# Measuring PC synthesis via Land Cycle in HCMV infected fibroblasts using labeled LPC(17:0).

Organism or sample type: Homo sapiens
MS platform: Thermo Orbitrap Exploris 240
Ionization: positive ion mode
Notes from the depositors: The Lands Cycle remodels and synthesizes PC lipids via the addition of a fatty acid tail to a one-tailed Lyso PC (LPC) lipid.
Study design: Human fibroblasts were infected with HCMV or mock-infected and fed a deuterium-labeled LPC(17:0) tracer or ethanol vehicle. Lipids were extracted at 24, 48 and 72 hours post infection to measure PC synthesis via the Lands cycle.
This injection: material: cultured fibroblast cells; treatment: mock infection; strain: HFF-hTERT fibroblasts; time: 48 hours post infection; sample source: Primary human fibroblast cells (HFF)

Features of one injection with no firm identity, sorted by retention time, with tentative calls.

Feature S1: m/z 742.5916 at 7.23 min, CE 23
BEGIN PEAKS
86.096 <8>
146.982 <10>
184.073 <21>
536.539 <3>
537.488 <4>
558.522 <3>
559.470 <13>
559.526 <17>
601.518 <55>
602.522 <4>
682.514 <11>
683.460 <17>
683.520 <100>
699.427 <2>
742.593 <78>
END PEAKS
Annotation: Likely the lipid SM 35:0;O2 (C40H83N2O6P, [M+Na]+). What was isolated is the M+1 isotope of that ion. Confidence 0.86. The spectrum may be mixed.

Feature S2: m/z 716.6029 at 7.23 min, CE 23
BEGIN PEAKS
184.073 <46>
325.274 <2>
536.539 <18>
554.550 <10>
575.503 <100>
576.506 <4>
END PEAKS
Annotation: No confident formula. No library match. The spectrum may be mixed.

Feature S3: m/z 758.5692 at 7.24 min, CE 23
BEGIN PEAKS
184.073 <100> <C5H15NO4P+>
185.077 <23>
186.078 <8>
END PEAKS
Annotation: Likely the lipid PC 34:2 (C42H80NO8P, [M+H]+). Confidence 0.88.
